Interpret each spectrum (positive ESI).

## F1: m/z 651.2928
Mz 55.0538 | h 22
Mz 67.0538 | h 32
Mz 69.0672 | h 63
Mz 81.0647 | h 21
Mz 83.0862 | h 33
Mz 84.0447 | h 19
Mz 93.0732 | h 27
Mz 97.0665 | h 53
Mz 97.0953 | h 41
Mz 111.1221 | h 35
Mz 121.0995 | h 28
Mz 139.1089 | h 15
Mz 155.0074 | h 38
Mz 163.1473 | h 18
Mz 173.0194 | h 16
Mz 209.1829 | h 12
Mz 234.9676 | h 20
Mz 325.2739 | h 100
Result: Fragments with one fitting formula: 97.0665 C6H9O+, 84.0447 C4H6NO+, 83.0862 C6H11+, 55.0538 C4H7+. RT 25.0 min.

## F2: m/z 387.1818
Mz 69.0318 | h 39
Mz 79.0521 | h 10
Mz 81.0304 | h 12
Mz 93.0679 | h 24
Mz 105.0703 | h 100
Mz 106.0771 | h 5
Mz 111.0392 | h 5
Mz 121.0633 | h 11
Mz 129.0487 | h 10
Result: Tentatively Cc1ccc(C2OC3COC(c4ccc(C)cc4)OC3C(C(O)CO)O2)cc1 (C22H26O6, [M+H]+). (p = 0.60). RT 24.1 min.
Assigned peaks: 69.0318 = C4H5O+; 93.0679 = C7H9+; 105.0703 = C8H9+; 121.0633 = C8H9O+
Ranked candidates for C22H26O6 [M+H]+: Cc1ccc(C2OC3COC(c4ccc(C)cc4)OC3C(C(O)CO)O2)cc1 0.60; other 0.40

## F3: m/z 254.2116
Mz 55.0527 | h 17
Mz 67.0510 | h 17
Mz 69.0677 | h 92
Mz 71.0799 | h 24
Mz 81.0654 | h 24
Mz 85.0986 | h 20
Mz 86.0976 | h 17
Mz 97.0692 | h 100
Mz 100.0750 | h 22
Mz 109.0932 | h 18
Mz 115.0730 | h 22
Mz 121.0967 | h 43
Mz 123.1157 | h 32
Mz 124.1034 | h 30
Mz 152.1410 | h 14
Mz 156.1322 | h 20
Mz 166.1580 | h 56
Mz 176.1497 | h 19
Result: Best ion formula, uncertain: C15H28NO2+. Much of the strong signal is not assigned to this ion. RT 24.3 min.

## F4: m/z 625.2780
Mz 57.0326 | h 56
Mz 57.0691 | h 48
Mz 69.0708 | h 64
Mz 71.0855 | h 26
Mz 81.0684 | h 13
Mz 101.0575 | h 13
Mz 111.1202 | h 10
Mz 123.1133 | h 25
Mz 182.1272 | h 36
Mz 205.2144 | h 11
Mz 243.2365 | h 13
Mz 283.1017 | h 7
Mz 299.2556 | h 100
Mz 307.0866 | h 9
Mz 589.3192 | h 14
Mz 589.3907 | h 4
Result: Fragments with one fitting formula: 71.0855 C5H11+, 69.0708 C5H9+, 57.0691 C4H9+, 57.0326 C3H5O+. RT 24.1 min.

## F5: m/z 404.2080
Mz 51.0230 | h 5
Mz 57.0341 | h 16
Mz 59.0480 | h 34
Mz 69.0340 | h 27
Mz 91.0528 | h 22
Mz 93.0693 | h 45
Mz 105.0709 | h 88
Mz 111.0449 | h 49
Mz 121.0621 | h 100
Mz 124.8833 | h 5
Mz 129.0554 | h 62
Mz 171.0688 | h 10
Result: C22H30NO6+; most likely C22H26O6 as [M+NH4]+. No structure assigned. (p = 0.93). RT 24.1 min.
Assigned peaks: 51.0230 = C4H3+; 57.0341 = C3H5O+; 59.0480 = C3H7O+; 69.0340 = C4H5O+; 91.0528 = C7H7+; 93.0693 = C7H9+; 105.0709 = C8H9+; 111.0449 = C6H7O2+; 129.0554 = C6H9O3+
Ranked candidates for C22H26O6 [M+NH4]+: Cc1ccc(C2OC3COC(c4ccc(C)cc4)OC3C(C(O)CO)O2)cc1 0.43; Cc1ccc(C2OCC(C(O)C(O)C3COC(c4ccc(C)cc4)O3)O2)cc1 0.09; Cc1ccccc1C1OC2COC(c3ccccc3C)OC2C(C(O)CO)O1 0.04; Cc1ccc(C2OCC(C3OC(c4ccc(C)cc4)OC3C(O)CO)O2)cc1 0.03; other 0.41

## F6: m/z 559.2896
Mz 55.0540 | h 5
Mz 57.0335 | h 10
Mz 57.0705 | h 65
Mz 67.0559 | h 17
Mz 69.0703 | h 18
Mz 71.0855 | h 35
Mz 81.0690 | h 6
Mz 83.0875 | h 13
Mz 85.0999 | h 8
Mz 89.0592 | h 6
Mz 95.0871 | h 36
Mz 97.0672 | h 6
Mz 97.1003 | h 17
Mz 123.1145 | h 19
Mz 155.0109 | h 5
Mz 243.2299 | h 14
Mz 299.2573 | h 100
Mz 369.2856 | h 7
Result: Tentatively the lipid LPI 15:0 (C24H47O12P, [M+H]+). (p = 0.57). RT 24.8 min.
Assigned peaks: 55.0540 = C4H7+; 57.0335 = C3H5O+; 57.0705 = C4H9+; 67.0559 = C5H7+; 69.0703 = C5H9+; 71.0855 = C5H11+; 81.0690 = C6H9+; 85.0999 = C6H13+; 89.0592 = C4H9O2+; 95.0871 = C7H11+; 97.1003 = C7H13+; 243.2299 = C15H31O2+; 299.2573 = C18H35O3+

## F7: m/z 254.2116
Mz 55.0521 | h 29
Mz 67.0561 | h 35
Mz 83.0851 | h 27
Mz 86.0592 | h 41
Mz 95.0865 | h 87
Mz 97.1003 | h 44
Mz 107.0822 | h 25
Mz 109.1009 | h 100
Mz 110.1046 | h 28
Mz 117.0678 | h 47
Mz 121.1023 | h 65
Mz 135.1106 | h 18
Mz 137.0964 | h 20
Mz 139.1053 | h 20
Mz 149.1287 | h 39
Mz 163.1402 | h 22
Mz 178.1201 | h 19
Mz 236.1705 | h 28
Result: Best ion formula, uncertain: C15H28NO2+. (p = 0.85). RT 25.2 min.
Assigned peaks: 83.0851 = C6H11+ (loss of C9H17NO2); 86.0592 = C4H8NO+ (loss of C11H20O); 95.0865 = C7H11+ (loss of C8H17NO2); 97.1003 = C7H13+ (loss of C8H15NO2); 109.1009 = C8H13+ (loss of C7H15NO2); 117.0678 = C9H9+ (loss of C6H19NO2); 121.1023 = C9H13+ (loss of C6H15NO2); 137.0964 = C9H13O+ (loss of C6H15NO)

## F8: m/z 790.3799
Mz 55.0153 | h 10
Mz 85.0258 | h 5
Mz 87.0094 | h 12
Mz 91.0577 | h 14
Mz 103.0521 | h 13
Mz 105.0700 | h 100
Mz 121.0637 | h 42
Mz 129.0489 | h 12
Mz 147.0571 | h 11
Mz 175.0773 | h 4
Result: C44H56NO12+; most likely C22H26O6 as [2M+NH4]+. No structure assigned. This ion alone may not settle the call. (p = 0.80). RT 24.2 min.
Assigned peaks: 105.0700 = C8H9+; 121.0637 = C8H9O+

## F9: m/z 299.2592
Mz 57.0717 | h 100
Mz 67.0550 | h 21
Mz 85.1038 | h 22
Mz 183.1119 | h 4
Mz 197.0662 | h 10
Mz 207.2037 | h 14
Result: The ion is C18H35O3+. A better scan would help confirm this. Much of the strong signal is not assigned to this ion. RT 24.9 min.

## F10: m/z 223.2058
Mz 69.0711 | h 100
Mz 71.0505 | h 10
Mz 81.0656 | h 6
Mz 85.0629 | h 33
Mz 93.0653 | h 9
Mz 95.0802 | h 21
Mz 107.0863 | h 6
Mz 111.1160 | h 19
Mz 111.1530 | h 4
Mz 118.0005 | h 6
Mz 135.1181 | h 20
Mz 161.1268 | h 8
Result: C15H27O+; most likely C15H26O as [M+H]+. No structure assigned. (p = 0.87). RT 24.2 min.
Assigned peaks: 69.0711 = C5H9+ (loss of C10H18O); 71.0505 = C4H7O+ (loss of C11H20); 85.0629 = C5H9O+ (loss of C10H18); 107.0863 = C8H11+ (loss of C7H16O); 111.1160 = C8H15+ (loss of C7H12O); 135.1181 = C10H15+ (loss of C5H12O)

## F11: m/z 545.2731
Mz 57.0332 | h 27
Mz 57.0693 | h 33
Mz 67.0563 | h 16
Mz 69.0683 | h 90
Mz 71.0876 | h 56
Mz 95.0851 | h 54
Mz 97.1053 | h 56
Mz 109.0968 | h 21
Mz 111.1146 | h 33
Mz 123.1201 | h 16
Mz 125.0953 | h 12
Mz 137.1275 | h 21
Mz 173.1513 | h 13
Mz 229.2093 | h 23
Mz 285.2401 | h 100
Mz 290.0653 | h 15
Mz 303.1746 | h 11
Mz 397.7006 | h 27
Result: Fragments with one fitting formula: 69.0683 C5H9+, 57.0693 C4H9+, 57.0332 C3H5O+. RT 24.3 min.

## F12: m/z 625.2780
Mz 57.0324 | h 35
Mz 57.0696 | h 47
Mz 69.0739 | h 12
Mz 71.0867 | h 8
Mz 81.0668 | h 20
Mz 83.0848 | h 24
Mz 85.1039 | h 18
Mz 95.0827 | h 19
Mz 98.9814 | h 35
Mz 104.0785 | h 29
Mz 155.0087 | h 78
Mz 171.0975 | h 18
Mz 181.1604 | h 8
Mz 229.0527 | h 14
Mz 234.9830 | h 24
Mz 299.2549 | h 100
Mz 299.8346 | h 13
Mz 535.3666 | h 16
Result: Fragments with one fitting formula: 83.0848 C6H11+, 71.0867 C5H11+, 57.0696 C4H9+, 57.0324 C3H5O+. RT 24.6 min.

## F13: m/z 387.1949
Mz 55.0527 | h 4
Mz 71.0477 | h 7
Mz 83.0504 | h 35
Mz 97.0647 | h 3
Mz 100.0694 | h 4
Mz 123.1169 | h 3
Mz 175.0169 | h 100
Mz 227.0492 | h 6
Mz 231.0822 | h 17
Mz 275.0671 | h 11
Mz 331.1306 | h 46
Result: Best ion formula, uncertain: C21H27N2O5+. (p = 0.75). RT 25.3 min.
Assigned peaks: 71.0477 = C4H7O+; 83.0504 = C5H7O+; 275.0671 = C13H11N2O5+ (loss of C8H16); 331.1306 = C17H19N2O5+ (loss of C4H8)

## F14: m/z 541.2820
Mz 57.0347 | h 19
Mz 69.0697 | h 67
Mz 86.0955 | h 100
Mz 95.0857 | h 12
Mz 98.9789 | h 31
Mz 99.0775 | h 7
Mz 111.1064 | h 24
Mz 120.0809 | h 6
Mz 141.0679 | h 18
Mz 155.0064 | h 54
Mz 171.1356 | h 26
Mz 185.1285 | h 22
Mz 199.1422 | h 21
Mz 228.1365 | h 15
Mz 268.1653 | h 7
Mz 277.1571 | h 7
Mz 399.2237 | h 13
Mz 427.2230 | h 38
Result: Fragments with one fitting formula: 86.0955 C5H12N+, 69.0697 C5H9+, 57.0347 C3H5O+. RT 24.9 min.

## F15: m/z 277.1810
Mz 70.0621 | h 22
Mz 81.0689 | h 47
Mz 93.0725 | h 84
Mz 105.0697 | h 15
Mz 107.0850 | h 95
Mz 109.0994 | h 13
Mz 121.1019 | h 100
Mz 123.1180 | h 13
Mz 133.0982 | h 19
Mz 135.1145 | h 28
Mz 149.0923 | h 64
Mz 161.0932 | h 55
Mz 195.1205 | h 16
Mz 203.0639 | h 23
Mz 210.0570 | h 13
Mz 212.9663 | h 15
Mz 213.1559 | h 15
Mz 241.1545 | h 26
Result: Best ion formula, uncertain: C17H25O3+. Much of the strong signal is not assigned to this ion. RT 25.3 min.

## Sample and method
Organism or sample type: Nocardia sp.
MS platform: 6530A Q-TOF LC/MS
Strain: CC227C
Latitude and longitude as deposited: 26.59 N, 102.03 W
Project: Mexican Actinobacterial Isolates
Tags: Streptomyces, Nocardia, Natural products
